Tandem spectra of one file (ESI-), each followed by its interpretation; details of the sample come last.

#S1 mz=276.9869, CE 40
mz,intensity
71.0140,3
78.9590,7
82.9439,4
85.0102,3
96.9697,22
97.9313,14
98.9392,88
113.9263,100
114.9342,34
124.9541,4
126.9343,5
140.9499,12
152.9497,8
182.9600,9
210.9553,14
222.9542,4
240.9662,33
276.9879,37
Reads as inorganic or metal-containing ion. Estimated probability 0.80. It comes off at 8.5 min.

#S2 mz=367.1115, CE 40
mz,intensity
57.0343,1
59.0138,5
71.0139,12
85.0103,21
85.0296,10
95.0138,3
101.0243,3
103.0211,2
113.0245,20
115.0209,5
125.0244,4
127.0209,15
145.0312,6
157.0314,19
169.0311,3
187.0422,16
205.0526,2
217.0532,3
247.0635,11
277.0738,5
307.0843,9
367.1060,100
No confident match or formula. The spectrum may be mixed. It comes off at 8.6 min.

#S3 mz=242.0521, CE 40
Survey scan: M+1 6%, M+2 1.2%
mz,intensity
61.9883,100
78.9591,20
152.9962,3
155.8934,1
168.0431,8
Tentative composition C6H12NO9-. Estimated probability 0.70. It comes off at 8.6 min.

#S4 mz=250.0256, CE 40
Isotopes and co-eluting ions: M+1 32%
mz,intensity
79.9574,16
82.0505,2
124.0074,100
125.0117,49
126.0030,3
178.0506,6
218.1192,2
Tentative composition C4H13N2O6S2-. What was isolated is the M+1 isotope of that ion. Estimated probability 0.73. It comes off at 8.6 min.

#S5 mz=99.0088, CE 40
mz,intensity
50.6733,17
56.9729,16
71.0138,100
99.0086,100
C4H3O3-; most likely C4H4O3 as [M-H]-. No structure assigned. This scan alone may not settle the call. Estimated probability 0.87. The spectrum may be mixed. It comes off at 8.6 min.
Peak formulas, by exact mass: m/z 71.0138 C3H3O2- (loss of CO) | m/z 99.0086 C4H3O3- (precursor)
Chance of each structure for C4H4O3 [M-H]-: 2-oxobutanedial, O=CCC(=O)C=O (8%) | Succinic anhydride, O=C1CCC(=O)O1 (3%) | other (89%)

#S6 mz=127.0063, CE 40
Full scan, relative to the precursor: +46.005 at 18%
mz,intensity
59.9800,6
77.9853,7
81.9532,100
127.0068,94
Reads as inorganic or metal-containing ion. This scan alone may not settle the call. Estimated probability 0.78. It comes off at 8.6 min.

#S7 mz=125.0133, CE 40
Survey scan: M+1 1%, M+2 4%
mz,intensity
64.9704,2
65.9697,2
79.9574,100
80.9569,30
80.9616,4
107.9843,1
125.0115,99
Reads as inorganic or metal-containing ion. Estimated probability 0.80. It comes off at 8.6 min.

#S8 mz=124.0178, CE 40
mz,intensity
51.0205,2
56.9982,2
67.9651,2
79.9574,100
Reads as inorganic or metal-containing ion. Estimated probability 0.65. The spectrum may be mixed. It comes off at 8.6 min.

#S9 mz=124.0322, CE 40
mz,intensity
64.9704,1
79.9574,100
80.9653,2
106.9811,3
Reads as inorganic or metal-containing ion. Estimated probability 0.80. The spectrum may be mixed. It comes off at 8.6 min.

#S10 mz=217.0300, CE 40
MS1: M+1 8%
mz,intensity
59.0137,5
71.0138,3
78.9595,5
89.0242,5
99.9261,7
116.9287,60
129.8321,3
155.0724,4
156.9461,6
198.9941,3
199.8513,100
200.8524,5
Reads as inorganic or metal-containing ion. Estimated probability 0.80. It comes off at 8.5 min.

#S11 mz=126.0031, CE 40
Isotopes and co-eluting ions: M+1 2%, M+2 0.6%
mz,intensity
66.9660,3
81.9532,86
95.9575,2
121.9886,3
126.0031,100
Reads as inorganic or metal-containing ion. Estimated probability 0.65. It comes off at 8.6 min.

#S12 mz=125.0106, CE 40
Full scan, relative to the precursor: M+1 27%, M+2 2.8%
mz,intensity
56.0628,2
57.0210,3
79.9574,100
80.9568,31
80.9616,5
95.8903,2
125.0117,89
Reads as inorganic or metal-containing ion. Estimated probability 0.80. It comes off at 8.6 min.

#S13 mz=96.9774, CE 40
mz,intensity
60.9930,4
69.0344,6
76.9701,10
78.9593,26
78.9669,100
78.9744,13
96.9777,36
Reads as inorganic or metal-containing ion. Estimated probability 0.80. The spectrum may be mixed. It comes off at 8.6 min.

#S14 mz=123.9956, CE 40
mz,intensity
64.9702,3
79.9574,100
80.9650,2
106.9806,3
Reads as inorganic or metal-containing ion. Estimated probability 0.80. The spectrum may be mixed. It comes off at 8.6 min.

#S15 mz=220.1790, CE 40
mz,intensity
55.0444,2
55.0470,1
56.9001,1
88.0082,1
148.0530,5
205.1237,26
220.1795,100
Tentative composition C15H23O-. What was isolated is the M+1 isotope of that ion. It comes off at 8.6 min.

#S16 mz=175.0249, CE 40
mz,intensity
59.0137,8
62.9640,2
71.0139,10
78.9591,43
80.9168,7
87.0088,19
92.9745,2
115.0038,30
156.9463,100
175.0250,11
The ion is C6H7O6-. Much of the strong signal is not assigned to this ion. The spectrum may be mixed. It comes off at 8.5 min.

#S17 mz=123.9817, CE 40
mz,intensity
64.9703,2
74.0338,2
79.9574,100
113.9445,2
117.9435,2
Reads as inorganic or metal-containing ion. Estimated probability 0.65. The spectrum may be mixed. It comes off at 8.6 min.

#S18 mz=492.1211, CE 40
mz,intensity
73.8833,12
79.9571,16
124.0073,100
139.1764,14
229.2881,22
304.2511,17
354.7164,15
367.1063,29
Tentative formulas, best first: C16H30NO12S2- (50% of fragment height). It comes off at 8.5 min.

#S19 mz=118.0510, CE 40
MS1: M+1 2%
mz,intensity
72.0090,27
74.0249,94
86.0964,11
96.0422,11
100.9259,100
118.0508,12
The ion is C4H8NO3-. It comes off at 8.6 min.

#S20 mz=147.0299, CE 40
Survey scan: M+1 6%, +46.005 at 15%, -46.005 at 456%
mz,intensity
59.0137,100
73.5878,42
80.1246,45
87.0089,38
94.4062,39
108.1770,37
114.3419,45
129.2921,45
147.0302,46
The ion is C5H7O5-. This scan alone may not settle the call. Much of the strong signal is not assigned to this ion. It comes off at 8.5 min.

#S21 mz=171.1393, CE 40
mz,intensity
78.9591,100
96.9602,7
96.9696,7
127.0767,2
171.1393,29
C10H19O2-; most likely C10H20O2 as [M-H]-. No structure assigned. Much of the strong signal is not assigned to this ion. The spectrum may be mixed. It comes off at 8.6 min.

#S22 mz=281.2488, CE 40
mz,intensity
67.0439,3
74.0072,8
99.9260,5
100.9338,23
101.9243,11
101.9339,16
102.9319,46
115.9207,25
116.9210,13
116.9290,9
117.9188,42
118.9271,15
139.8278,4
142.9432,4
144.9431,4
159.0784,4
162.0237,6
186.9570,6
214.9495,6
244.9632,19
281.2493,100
Tentative composition C18H33O2-. Much of the strong signal is not assigned to this ion. The spectrum may be mixed. It comes off at 8.5 min.

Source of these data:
Mass spectrometer: Thermo Q Exactive HF-X Orbitrap
Preparation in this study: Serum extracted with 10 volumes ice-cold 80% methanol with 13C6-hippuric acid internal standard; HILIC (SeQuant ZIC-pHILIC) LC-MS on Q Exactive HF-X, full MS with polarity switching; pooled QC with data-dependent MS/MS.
Method: negative ion data-dependent MS/MS
Run type: pooled QC
Run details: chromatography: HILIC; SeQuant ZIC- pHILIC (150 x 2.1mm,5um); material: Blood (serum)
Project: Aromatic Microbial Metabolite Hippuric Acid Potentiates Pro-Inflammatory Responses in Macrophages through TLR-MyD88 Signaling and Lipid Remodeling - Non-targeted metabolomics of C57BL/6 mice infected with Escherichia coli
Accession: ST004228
